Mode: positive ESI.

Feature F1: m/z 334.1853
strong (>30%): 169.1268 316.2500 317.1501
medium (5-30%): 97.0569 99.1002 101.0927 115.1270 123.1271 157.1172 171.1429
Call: Ion formula C15H28NO7+; adduct and structure open. A better scan would help confirm this. Some main peaks are unassigned, so the spectrum may be mixed. Eluted at 4.5 min.

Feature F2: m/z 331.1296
strong (>30%): 175.0153 [C6H8O4P+] 331.1301 [precursor]
medium (5-30%): 101.0594 [C5H9O2+] 227.0465 [C10H12O4P+] 231.0777 [C10H16O4P+] 275.0674 [C11H16O6P+ loss of C4H8]
Call: Best ion formula, uncertain: C15H24O6P+. (p = 0.50). Eluted at 4.5 min.
Candidates for C15H23O6P [M+H]+, with the chance of each: 0.15 CCCCOP(=O)(OCC1(CO)COC1)Oc1ccccc1 (in silico); 0.85 something else

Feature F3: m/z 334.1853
strong (>30%): 97.0643 [C6H9O+] 99.0435 [C5H7O2+] 101.0594 [C5H9O2+] 113.0595 [C6H9O2+] 115.0751 [C6H11O2+] 123.0805 [C8H11O+] 131.0700 [C6H11O3+] 149.0591 [C9H9O2+] 169.0857 [C9H13O3+]
medium (5-30%): 109.0645 [C7H9O+]
Call: C15H28NO7+; most likely C15H24O7 as [M+NH4]+. No structure assigned. A better scan would help confirm this. (p = 0.75). Eluted at 4.5 min.

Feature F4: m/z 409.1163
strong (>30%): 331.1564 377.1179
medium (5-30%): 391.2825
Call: Reads as metal adduct ion. A better scan would help confirm this. (p = 0.79). Eluted at 4.5 min.

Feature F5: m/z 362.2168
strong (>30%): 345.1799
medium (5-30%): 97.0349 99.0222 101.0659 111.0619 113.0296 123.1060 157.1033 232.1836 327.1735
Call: Ion formula C17H32NO7+; adduct and structure open. A better scan would help confirm this. Eluted at 4.4 min.

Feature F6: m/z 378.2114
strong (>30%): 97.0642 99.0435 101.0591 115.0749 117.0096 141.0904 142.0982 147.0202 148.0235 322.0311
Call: Unassigned. Eluted at 4.5 min.

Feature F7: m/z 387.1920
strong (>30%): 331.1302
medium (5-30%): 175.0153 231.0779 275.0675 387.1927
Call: Precursor loses C4H8 to 331.1302. Ranked ion formulas (unconfirmed): C19H32O6P+ 0.56; C24H28NaO3+ 0.09. If right, neutral C19H31O6P, [M+H]+. If C19H32O6P+: fragment formulas: 331.1302 C15H24O6P+, 275.0675 C11H16O6P+, 231.0779 C10H16O4P+, 175.0153 C6H8O4P+. Eluted at 4.4 min.

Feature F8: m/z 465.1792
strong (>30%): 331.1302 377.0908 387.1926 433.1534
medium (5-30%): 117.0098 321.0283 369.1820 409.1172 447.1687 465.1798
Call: Precursor loses CH4O to 433.1534, C4H8 to 409.1172. Ranked ion formulas (unconfirmed): C20H35O8P2+ 0.57. If right, neutral C20H34O8P2, [M+H]+. If C20H35O8P2+: main product ions: 447.1687 C20H33O7P2+, 433.1534 C19H31O7P2+, 409.1172 C16H27O8P2+, 377.0908 C15H23O7P2+, 369.1820 C19H30O5P+, 321.0283 C11H15O7P2+. Eluted at 4.5 min.

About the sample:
Species: Homo sapiens
Acquired on: LTQ Velos ETD
Run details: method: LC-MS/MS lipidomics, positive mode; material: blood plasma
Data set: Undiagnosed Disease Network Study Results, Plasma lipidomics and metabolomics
